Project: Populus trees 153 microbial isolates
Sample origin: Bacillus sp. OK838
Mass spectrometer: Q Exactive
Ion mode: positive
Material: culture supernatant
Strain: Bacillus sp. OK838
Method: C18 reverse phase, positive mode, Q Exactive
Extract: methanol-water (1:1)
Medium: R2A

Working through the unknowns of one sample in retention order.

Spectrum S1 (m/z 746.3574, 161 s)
strong (>30%): 302.0986 [C11H16N3O7+] 173.0559 [C6H9N2O4+] 243.1342 [C11H19N2O4+] 415.1827 197.1287 [C10H17N2O2+]
medium (5-30%): 544.2254 [C22H34N5O11+] 225.1237 [C11H17N2O3+] 215.1393 [C10H19N2O3+] 369.1771 245.0771 [C9H13N2O6+] 397.1722 431.1409 213.1235 [C10H17N2O3+] 284.0879 [C11H14N3O6+] 526.2147 370.1610 516.2308 387.1876
-> Tentative composition C31H52N7O14+.

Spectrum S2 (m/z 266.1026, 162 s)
strong (>30%): 120.0808 [C8H10N+ phenylalanine immonium] 202.0863 [C12H12NO2+] 166.0864 [C9H12NO2+ (piece *NC(Cc1ccccc1)C(=O)O)]
medium (5-30%): 220.0970 [C12H14NO3+] 101.0234 [C4H5O3+ (piece *C(=O)CCC(=O)O)] 248.0919 [C13H14NO4+] 230.0814 [C13H12NO3+]
weak (<5%): 121.0841 131.0492 203.0897 167.0897 149.0599 103.0542 184.0758 221.1005
-> Likely N-succinyl-phenylalanine, O=C(O)CCC(=O)NC(Cc1ccccc1)C(=O)O (C13H15NO5, [M+H]+). Likely class: Carboxylic acids and derivatives.
Structure candidates for C13H15NO5 [M+H]+, most likely first: 74% N-succinyl-phenylalanine, O=C(O)CCC(=O)NC(Cc1ccccc1)C(=O)O; 26% other

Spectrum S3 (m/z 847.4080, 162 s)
strong (>30%): 403.1465 385.1359 274.1037 [C10H16N3O6+] 516.2303 243.1341 [C11H19N2O4+] 645.2726 488.2349 498.2206 627.2610 245.0773 [C9H13N2O6+]
medium (5-30%): 314.1720 [C14H24N3O5+] 514.1770 [C20H28N5O11+] 358.1611 [C15H24N3O7+] 215.1392 [C10H19N2O3+] 197.1285 [C10H17N2O2+] 387.1874 617.2797 302.0983 [C11H16N3O7+]
-> Tentative composition C40H59N6O14+. This ion alone may not settle the call.
